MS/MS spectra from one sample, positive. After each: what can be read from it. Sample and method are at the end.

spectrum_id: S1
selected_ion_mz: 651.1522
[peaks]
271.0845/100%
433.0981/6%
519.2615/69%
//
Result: Composition C29H31O17+; not identified further. A better scan would help confirm this. Some main peaks are unassigned, so the spectrum may be mixed. Retention 3711 s. Energy setting: 35.

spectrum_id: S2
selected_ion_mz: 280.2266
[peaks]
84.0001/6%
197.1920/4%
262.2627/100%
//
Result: Ion formula probably C17H30NO2+. A better scan would help confirm this. Some main peaks are unassigned, so the spectrum may be mixed. Retention 3759 s. Energy setting: 35.

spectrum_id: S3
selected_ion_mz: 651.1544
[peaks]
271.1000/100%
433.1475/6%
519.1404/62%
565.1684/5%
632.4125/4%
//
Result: Tentative formulas, best first: C21H37N2O17P2+ (79% of fragment height). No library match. Retention 3767 s. Energy setting: 35.

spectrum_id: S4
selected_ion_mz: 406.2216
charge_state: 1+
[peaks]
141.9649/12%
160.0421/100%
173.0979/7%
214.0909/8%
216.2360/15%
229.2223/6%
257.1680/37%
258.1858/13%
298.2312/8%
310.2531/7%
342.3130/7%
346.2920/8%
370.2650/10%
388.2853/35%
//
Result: Ion formula probably C22H32NO6+. A better scan would help confirm this. Some main peaks are unassigned, so the spectrum may be mixed. Retention 3786 s. Energy setting: 35.

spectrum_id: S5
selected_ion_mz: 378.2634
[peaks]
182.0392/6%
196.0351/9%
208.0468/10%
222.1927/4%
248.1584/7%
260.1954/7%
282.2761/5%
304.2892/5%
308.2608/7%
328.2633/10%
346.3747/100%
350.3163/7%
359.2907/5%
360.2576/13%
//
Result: Ion formula probably C22H36NO4+. Some main peaks are unassigned, so the spectrum may be mixed. Retention 3818 s. Energy setting: 35.

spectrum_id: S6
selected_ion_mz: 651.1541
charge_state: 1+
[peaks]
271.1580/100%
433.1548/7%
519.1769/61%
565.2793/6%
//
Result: Composition C29H31O17+; not identified further. A better scan would help confirm this. Some main peaks are unassigned, so the spectrum may be mixed. Retention 3828 s. Energy setting: 35.

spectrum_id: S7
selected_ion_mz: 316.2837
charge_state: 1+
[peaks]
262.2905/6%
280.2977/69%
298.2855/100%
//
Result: Ion formula probably C18H38NO3+. A better scan would help confirm this. Some main peaks are unassigned, so the spectrum may be mixed. Retention 3838 s. Energy setting: 35.

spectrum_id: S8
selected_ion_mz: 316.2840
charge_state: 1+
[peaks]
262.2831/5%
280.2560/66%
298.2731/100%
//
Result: Ion formula probably C18H38NO3+. Estimated probability 0.87. Retention 3880 s. Energy setting: 35.
Candidates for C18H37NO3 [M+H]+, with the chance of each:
- Prosopine, CC(O)CCCCCCCCCCC1CCC(O)C(CO)N1 7%
- CCCCCCCCCCCCCC(O)CC(=O)NCCO (in silico) 3%
- none of these 90%
Peak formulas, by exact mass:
- 298.2731 C18H36NO2+ (H2O lost)

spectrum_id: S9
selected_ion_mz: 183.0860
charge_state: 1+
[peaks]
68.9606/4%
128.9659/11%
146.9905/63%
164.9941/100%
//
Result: Ion formula probably C6H15O6+. A better scan would help confirm this. Some main peaks are unassigned, so the spectrum may be mixed. The spectrum may be mixed. Retention 3892 s. Energy setting: 35.

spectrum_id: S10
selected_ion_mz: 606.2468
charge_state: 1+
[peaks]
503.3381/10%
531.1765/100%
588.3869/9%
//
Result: Tentative formulas, best first: C30H41NO10P+ (44% of fragment height). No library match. Retention 3924 s. Energy setting: 35.

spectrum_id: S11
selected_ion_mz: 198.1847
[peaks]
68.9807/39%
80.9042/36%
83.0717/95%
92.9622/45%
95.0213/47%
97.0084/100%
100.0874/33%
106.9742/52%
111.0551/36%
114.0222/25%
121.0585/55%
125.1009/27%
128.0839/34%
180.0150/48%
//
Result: No formula scored well. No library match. Retention 3936 s. Energy setting: 35.

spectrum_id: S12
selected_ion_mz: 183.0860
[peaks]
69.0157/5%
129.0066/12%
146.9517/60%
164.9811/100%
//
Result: Ion formula probably C6H15O6+. A better scan would help confirm this. Some main peaks are unassigned, so the spectrum may be mixed. The spectrum may be mixed. Retention 3959 s. Energy setting: 35.

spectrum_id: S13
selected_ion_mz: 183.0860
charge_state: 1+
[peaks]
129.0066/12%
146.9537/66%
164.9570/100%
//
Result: Ion formula probably C6H15O6+. A better scan would help confirm this. Some main peaks are unassigned, so the spectrum may be mixed. Retention 3998 s. Energy setting: 35.

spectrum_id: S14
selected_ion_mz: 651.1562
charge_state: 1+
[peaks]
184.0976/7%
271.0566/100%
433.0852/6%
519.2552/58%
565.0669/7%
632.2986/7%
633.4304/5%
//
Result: Composition C29H31O17+; not identified further. A better scan would help confirm this. Retention 4021 s. Energy setting: 35.

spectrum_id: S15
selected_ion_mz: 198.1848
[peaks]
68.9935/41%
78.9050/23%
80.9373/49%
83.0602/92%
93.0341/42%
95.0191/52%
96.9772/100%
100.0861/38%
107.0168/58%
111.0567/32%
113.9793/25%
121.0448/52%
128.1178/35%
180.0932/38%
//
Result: Ion formula probably C12H24NO+. Some main peaks are unassigned, so the spectrum may be mixed. Retention 4024 s. Energy setting: 35.

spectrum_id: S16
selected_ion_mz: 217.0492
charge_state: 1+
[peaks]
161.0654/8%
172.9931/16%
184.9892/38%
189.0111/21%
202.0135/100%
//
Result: Composition C12H9O4+; not identified further. A better scan would help confirm this. Some main peaks are unassigned, so the spectrum may be mixed. Retention 4059 s. Energy setting: 35.

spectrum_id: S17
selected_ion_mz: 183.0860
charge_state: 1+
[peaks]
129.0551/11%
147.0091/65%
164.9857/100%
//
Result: Ion formula probably C6H15O6+. Some main peaks are unassigned, so the spectrum may be mixed. The spectrum may be mixed. Retention 4098 s. Energy setting: 35.

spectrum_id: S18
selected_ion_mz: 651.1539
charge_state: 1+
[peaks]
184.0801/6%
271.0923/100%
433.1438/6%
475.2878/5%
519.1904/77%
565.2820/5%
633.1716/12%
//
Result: Tentative formulas, best first: C40H25F2N2O3S+ (49% of fragment height). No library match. Retention 4146 s. Energy setting: 35.

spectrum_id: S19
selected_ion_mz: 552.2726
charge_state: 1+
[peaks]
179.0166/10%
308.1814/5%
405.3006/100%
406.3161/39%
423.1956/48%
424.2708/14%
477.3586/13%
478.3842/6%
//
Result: Tentative formulas, best first: C23H48NNaO8PS+ (80% of fragment height). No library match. Retention 4162 s. Energy setting: 35.

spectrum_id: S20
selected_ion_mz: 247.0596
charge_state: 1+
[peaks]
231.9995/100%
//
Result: Ion formula probably C13H11O5+. Some main peaks are unassigned, so the spectrum may be mixed. Retention 4262 s. Energy setting: 35.

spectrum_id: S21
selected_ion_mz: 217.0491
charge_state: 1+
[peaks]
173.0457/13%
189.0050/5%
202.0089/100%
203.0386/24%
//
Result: Ion formula probably C12H9O4+. A better scan would help confirm this. Some main peaks are unassigned, so the spectrum may be mixed. Retention 4284 s. Energy setting: 35.

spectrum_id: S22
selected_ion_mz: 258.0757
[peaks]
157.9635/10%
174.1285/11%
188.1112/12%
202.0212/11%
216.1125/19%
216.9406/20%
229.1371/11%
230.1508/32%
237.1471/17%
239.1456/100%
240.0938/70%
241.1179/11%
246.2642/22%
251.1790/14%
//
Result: Ion formula probably C14H12NO4+. Another ion of the same compound would help confirm this. Some main peaks are unassigned, so the spectrum may be mixed. The spectrum may be mixed. Retention 4290 s. Energy setting: 35.

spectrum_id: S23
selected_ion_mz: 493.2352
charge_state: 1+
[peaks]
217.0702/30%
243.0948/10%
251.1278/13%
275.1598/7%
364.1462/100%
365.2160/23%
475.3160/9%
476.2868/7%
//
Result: Tentative formulas, best first: C25H37N2O6S+ (79% of fragment height). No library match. Retention 4293 s. Energy setting: 35.

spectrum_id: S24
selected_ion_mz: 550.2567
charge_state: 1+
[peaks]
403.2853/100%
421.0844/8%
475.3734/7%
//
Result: Tentative formulas, best first: C28H41NO8P+ (67% of fragment height). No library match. Retention 4298 s. Energy setting: 35.

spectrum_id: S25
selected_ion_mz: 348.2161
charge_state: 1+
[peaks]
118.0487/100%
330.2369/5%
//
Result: Ion formula probably C20H30NO4+. Retention 4319 s. Energy setting: 35.

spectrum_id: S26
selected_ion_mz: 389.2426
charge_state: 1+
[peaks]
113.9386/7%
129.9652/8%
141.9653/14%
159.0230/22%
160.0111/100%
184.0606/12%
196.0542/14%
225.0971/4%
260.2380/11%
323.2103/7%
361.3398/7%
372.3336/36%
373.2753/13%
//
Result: Ion formula probably C22H33N2O4+. Another ion of the same compound would help confirm this. Some main peaks are unassigned, so the spectrum may be mixed. Retention 4320 s. Energy setting: 35.

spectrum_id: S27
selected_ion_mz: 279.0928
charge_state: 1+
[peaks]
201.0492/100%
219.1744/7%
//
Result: Ion formula probably C18H16OP+. Some main peaks are unassigned, so the spectrum may be mixed. Retention 4327 s. Energy setting: 35.

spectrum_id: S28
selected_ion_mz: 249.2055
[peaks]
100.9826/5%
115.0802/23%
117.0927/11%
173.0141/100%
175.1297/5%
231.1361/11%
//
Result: Likely inorganic or metal-containing ion. A better scan would help confirm this. Estimated probability 0.78. Retention 4352 s. Energy setting: 35.

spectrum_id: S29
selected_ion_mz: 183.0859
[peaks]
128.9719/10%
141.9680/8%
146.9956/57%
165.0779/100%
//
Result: Ion formula probably C6H15O6+. A better scan would help confirm this. Retention 4419 s. Energy setting: 35.

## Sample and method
Listed for the study as a whole: Petroselinum crispum, blank sample
MS platform: LTQ-FT (Thermo Fisher Scientific)
Sample metadata: tissue: root; organism: Petroselinum crispum; treatment: cultivation shelf grown; cultivar: Paramount
Data set: LC-MS analysis of parsley
